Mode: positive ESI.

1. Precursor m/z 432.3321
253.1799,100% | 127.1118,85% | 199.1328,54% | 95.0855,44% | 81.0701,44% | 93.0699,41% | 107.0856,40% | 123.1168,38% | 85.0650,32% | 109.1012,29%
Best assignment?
Tentative composition C23H46NO6+. Estimated probability 0.52. Observed at 662 s.
Fragment ions: m/z 81.0701 C6H9+; m/z 85.0650 C5H9O+; m/z 93.0699 C7H9+; m/z 95.0855 C7H11+; m/z 107.0856 C8H11+; m/z 109.1012 C8H13+; m/z 123.1168 C9H15+; m/z 127.1118 C8H15O+; m/z 199.1328 C11H19O3+

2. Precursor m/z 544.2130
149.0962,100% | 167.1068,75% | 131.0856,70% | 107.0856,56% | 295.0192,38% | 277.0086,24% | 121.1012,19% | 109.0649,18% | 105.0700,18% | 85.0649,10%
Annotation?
Low-mass fragments fit 167.1068 C10H15O2+, 149.0962 C10H13O+, 131.0856 C10H11+, 121.1012 C9H13+, 109.0649 C7H9O+, 107.0856 C8H11+, 105.0700 C8H9+, 85.0649 C5H9O+. Ranked ion formulas (unconfirmed): C25H39NO8PS+ (100% of fragment height). Observed at 663 s.

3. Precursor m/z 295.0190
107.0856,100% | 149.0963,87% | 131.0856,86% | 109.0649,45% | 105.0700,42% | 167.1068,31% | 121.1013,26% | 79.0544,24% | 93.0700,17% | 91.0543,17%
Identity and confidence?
Low-mass fragments fit 93.0700 C7H9+, 91.0543 C7H7+, 79.0544 C6H7+. Often a marker: 91.0543 (benzyl or tropylium); isomers are possible. Observed at 663 s.

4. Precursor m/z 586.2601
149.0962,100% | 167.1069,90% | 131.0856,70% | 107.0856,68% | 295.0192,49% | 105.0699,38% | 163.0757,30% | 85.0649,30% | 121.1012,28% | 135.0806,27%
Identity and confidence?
Low-mass fragments fit 167.1069 C10H15O2+, 149.0962 C10H13O+, 135.0806 C9H11O+, 131.0856 C10H11+, 121.1012 C9H13+, 107.0856 C8H11+, 105.0699 C8H9+, 85.0649 C5H9O+. Observed at 663 s.

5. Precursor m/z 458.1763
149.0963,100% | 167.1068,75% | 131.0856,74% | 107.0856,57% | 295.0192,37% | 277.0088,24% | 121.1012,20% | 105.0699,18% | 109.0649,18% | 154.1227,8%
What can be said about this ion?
Low-mass fragments fit 167.1068 C10H15O2+, 154.1227 C9H16NO+, 149.0963 C10H13O+, 131.0856 C10H11+, 121.1012 C9H13+, 109.0649 C7H9O+, 107.0856 C8H11+, 105.0699 C8H9+. Ranked ion formulas (unconfirmed): C28H25FNO4+ (82% of fragment height); C31H24NO3+ (82% of fragment height). Observed at 664 s.

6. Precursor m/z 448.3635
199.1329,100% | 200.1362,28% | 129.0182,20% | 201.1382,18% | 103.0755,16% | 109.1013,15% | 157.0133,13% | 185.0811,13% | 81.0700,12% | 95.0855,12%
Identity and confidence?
C24H50NO6+; most likely C24H46O6 as [M+NH4]+. No structure assigned. This scan alone may not settle the call. Estimated probability 0.92. Observed at 664 s.
Fragment ions: m/z 81.0700 C6H9+; m/z 95.0855 C7H11+; m/z 103.0755 C5H11O2+; m/z 109.1013 C8H13+; m/z 129.0182 C5H5O4+; m/z 185.0811 C9H13O4+; m/z 199.1329 C11H19O3+

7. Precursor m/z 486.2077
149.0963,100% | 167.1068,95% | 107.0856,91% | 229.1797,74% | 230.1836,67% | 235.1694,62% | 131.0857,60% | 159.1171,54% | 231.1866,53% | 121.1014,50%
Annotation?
Low-mass fragments fit 167.1068 C10H15O2+, 159.1171 C12H15+, 149.0963 C10H13O+, 131.0857 C10H11+, 121.1014 C9H13+, 107.0856 C8H11+. Observed at 665 s.

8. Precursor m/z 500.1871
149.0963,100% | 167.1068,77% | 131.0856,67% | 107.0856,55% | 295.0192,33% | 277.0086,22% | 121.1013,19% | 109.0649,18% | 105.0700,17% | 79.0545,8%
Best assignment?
Low-mass fragments fit 167.1068 C10H15O2+, 149.0963 C10H13O+, 131.0856 C10H11+, 121.1013 C9H13+, 109.0649 C7H9O+, 107.0856 C8H11+, 105.0700 C8H9+, 79.0545 C6H7+. Ranked ion formulas (unconfirmed): C21H30N3O11+ (92% of fragment height). Observed at 666 s.

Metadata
Source given for the study: environmental samples
MS platform: Q Exactive
Study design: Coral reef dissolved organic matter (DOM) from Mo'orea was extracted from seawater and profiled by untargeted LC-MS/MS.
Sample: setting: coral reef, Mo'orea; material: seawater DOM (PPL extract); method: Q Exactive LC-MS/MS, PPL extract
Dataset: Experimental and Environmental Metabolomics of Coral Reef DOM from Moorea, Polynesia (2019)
